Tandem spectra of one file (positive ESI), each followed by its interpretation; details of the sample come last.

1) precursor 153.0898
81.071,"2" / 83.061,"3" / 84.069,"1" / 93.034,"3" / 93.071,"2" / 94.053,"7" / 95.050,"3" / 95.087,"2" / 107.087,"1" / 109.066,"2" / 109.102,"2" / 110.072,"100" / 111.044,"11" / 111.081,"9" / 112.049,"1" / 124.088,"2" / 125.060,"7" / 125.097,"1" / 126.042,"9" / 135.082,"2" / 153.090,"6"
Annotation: Peaks explained: 125.060 C7H9O2+, 111.081 C7H11O+, 111.044 C6H7O2+. Ion C9H13O2+, likely [M+H]+ of C9H12O2; structure open. Elutes at 0.5 min.

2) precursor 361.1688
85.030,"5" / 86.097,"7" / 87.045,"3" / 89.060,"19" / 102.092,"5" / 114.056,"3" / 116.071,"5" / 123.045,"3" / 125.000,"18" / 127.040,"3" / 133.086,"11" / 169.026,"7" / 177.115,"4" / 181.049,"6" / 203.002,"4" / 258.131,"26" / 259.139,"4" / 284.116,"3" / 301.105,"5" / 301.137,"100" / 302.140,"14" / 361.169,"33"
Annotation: Small ions: 116.071 C5H10NO2+, 102.092 C5H12NO+, 89.060 C4H9O2+, 86.097 C5H12N+. Elutes at 0.7 min.

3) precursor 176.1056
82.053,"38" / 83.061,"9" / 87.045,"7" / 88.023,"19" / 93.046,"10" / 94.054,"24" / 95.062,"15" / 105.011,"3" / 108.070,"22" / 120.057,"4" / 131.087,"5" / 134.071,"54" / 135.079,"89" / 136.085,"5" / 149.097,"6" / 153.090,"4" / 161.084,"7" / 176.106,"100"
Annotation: Small ions: 134.071 C7H8N3+. Elutes at 0.4 min.

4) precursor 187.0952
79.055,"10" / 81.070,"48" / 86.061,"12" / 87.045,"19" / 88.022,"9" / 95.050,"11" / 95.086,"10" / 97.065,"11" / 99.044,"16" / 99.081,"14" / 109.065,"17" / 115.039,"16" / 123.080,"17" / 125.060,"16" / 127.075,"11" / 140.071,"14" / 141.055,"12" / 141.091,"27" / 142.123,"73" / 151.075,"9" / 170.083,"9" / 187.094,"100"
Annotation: Mass differences fit 2 H2O to 151.075, CH2O2 to 141.091, C2H4O2 to 127.075, CH2O2 + H2O to 123.080. Small ions: 141.091 C8H13O2+, 123.080 C8H11O+, 109.065 C7H9O+, 87.045 C4H7O2+, 81.070 C6H9+. Elutes at 0.7 min.

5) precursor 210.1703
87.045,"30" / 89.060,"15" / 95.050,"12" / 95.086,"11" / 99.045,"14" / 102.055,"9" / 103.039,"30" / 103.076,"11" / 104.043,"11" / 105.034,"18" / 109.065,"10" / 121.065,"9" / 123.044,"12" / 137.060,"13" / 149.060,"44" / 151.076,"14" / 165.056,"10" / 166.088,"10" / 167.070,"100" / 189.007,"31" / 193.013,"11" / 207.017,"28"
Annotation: No confident match or formula. Elutes at 0.7 min.

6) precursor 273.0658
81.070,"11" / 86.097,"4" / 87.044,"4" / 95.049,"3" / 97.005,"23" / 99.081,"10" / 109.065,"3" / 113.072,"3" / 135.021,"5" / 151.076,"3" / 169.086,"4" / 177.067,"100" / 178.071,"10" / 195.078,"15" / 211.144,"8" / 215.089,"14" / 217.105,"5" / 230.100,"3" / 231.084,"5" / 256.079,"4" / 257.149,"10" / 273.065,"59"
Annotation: Small ions: 99.081 C6H11O+, 81.070 C6H9+. Elutes at 0.7 min.

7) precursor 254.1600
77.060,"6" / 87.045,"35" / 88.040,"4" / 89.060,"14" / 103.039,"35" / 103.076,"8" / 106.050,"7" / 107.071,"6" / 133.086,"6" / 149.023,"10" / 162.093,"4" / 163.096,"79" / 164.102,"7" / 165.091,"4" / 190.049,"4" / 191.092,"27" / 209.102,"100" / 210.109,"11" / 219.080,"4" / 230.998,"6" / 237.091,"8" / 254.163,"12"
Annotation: Ion C10H24NO6+, likely [M+NH4]+ of C10H20O6; structure open. Elutes at 0.7 min.

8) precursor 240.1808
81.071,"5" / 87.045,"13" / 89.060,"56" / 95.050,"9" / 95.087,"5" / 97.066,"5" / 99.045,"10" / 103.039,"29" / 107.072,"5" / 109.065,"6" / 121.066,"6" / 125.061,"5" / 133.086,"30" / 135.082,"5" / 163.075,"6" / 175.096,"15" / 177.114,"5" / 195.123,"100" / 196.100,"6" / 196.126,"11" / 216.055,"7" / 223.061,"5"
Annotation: Likely 3,6,9,12-Tetraoxatetradecan-1-ol, CCOCCOCCOCCOCCO (C10H22O5, [M+NH4]+). This scan alone may not settle the call. Elutes at 0.7 min.
Structure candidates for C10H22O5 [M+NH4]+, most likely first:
3,6,9,12-Tetraoxatetradecan-1-ol, CCOCCOCCOCCOCCO: 72%
other: 28%

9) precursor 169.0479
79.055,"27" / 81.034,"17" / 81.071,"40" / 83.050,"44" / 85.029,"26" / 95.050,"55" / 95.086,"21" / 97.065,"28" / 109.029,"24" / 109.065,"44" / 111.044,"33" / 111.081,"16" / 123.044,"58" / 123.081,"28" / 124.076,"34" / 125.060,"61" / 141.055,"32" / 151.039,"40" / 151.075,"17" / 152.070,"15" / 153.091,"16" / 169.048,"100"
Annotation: Best ion formula, uncertain: C6H10NaO4+. The call may need more than this one scan. Elutes at 0.6 min.

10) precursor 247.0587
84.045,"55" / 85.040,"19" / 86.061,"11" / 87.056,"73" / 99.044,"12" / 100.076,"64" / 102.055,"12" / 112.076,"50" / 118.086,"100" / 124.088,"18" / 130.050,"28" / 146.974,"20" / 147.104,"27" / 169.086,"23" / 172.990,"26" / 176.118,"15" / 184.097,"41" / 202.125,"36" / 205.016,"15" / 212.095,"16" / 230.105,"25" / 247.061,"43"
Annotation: Small ions: 118.086 C5H12NO2+, 112.076 C6H10NO+, 100.076 C5H10NO+, 87.056 C3H7N2O+, 84.045 C4H6NO+. Elutes at 0.6 min.

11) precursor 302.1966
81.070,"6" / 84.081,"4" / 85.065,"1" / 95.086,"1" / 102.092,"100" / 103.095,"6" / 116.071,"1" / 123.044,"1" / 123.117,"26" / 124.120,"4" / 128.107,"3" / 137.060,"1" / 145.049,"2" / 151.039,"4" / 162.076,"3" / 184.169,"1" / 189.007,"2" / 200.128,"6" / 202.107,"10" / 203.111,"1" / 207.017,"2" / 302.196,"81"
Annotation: Main product ions: 202.107 C9H16NO4+, 123.117 C9H15+, 102.092 C5H12NO+. Tentatively CC1(C)CC(OC(=O)CCC(=O)O)CC(C)(C)N1CCO (C15H27NO5, [M+H]+). Elutes at 0.7 min.
Structure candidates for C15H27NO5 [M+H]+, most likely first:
CC1(C)CC(OC(=O)CCC(=O)O)CC(C)(C)N1CCO: 64%
CC1(C)CC(O)CC(C)(C)N1CCOC(=O)CCC(=O)O: 5%
CCON1C(C)(C)CC(OC(=O)CCC(=O)O)CC1(C)C: 4%
CC(O)N1C(C)(C)CC(OC(=O)CCC(=O)O)CC1(C)C: 3%
other: 24%

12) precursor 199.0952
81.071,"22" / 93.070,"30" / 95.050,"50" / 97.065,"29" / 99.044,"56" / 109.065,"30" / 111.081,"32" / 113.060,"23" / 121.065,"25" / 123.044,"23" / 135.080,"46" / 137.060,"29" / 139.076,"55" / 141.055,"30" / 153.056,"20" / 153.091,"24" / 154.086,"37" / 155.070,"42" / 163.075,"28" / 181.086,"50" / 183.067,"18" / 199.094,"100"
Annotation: Mass differences fit H2O to 181.086, 2 H2O to 163.075, C2H4O2 to 139.076, CH2O2 + H2O to 135.080. Small ions: 155.070 C8H11O3+, 135.080 C9H11O+, 111.081 C7H11O+, 99.044 C5H7O2+, 95.050 C6H7O+. Elutes at 0.7 min.

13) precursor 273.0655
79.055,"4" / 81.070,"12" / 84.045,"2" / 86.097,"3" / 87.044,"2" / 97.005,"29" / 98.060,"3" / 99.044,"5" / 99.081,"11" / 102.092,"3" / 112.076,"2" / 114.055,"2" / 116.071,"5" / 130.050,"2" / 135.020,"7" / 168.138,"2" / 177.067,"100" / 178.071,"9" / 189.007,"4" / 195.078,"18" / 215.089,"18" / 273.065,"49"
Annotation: Small ions: 116.071 C5H10NO2+, 99.081 C6H11O+, 81.070 C6H9+. Elutes at 0.6 min.

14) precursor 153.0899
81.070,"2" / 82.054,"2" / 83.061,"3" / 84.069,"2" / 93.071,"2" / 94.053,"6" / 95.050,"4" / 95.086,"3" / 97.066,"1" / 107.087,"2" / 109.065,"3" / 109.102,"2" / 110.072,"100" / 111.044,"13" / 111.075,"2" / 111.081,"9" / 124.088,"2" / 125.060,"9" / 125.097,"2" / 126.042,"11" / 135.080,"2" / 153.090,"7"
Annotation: Assigned ions: 125.060 C7H9O2+, 111.081 C7H11O+, 111.044 C6H7O2+. Ion C9H13O2+, likely [M+H]+ of C9H12O2; structure open. Elutes at 0.4 min.

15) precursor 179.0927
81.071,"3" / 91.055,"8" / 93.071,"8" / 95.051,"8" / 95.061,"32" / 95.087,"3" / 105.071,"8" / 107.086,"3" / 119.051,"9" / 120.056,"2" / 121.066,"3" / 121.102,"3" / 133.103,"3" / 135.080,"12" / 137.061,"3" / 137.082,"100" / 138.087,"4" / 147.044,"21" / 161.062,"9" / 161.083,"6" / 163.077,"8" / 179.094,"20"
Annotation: Best ion formula, uncertain: C8H11N4O+. This scan alone may not settle the call. Elutes at 0.4 min.

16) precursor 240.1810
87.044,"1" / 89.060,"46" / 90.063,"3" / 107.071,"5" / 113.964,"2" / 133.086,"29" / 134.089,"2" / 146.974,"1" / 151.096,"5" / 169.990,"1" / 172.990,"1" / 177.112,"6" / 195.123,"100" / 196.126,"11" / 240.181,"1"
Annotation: Fragment formulas: 195.123 C8H19O5+, 89.060 C4H9O2+. Likely 3,6,9,12-Tetraoxatetradecan-1-ol, CCOCCOCCOCCOCCO (C10H22O5, [M+NH4]+). Elutes at 0.6 min.
Structure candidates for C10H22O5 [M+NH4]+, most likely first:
3,6,9,12-Tetraoxatetradecan-1-ol, CCOCCOCCOCCOCCO: 73%
other: 27%

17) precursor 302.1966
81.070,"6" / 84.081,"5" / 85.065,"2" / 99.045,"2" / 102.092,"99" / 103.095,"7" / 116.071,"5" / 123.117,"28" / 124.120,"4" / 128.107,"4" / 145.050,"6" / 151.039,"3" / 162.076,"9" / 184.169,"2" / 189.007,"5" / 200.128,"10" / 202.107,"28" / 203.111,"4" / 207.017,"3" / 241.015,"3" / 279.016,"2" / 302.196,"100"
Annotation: Fragments: 202.107 C9H16NO4+, 123.117 C9H15+, 102.092 C5H12NO+. Tentatively CC1(C)CC(OC(=O)CCC(=O)O)CC(C)(C)N1CCO or a related isomer (C15H27NO5, [M+H]+). Elutes at 0.6 min.
Structure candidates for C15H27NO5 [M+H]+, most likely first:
CC1(C)CC(O)CC(C)(C)N1CCOC(=O)CCC(=O)O: 30%
CC1(C)CC(OC(=O)CCC(=O)O)CC(C)(C)N1CCO: 30%
other: 40%

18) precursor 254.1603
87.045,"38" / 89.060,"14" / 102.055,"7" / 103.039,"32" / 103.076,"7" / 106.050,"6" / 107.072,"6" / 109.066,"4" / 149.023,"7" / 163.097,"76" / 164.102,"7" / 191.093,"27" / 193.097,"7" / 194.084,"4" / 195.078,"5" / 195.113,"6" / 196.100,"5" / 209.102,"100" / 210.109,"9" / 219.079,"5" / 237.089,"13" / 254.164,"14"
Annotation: Peaks explained: 209.102 C8H17O6+, 163.097 C7H15O4+, 87.045 C4H7O2+. Ion C10H24NO6+, likely [M+NH4]+ of C10H20O6; structure open. Elutes at 0.6 min.

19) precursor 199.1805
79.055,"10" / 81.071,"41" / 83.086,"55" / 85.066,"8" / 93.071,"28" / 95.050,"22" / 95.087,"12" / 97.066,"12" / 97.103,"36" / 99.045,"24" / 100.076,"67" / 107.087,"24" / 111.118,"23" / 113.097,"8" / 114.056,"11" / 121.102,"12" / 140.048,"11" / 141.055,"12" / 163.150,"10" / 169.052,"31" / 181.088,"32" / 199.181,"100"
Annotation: Likely inorganic or metal-containing ion. This scan alone may not settle the call. Elutes at 0.4 min.

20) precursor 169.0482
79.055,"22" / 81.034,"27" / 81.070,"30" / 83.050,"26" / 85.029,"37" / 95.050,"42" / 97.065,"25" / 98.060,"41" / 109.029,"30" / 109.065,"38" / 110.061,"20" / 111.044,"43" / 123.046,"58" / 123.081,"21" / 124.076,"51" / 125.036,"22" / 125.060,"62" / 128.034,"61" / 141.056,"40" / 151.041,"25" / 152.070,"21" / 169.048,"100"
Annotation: The ion at 85.029 would be the monomer if this is a proton-bound dimer. Small ions: 128.034 C5H6NO3+, 125.060 C7H9O2+, 111.044 C6H7O2+, 109.065 C7H9O+, 95.050 C6H7O+. Elutes at 0.5 min.

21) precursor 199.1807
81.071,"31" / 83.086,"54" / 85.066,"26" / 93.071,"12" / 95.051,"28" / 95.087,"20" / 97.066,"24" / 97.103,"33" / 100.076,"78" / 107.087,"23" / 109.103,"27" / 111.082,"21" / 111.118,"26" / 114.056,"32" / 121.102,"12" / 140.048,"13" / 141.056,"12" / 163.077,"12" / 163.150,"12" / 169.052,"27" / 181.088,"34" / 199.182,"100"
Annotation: Likely inorganic or metal-containing ion. This scan alone may not settle the call. Elutes at 0.3 min.

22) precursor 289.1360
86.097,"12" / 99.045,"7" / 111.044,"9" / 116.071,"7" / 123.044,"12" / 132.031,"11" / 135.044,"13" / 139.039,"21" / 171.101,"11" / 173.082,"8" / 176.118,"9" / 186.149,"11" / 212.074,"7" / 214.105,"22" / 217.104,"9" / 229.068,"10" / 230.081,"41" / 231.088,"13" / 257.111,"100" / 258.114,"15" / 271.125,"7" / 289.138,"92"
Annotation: Mass differences fit CH4O to 257.111, C2H5NO2 to 214.105. Small ions: 116.071 C5H10NO2+, 86.097 C5H12N+. Elutes at 0.6 min.

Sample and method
Organism: Homo sapiens
Mass spectrometer: Q Exactive
Study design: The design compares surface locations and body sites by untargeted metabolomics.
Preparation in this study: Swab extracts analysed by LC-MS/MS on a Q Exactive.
Area: left
Material: skin swab
Data set: MS Human habitat Group 3
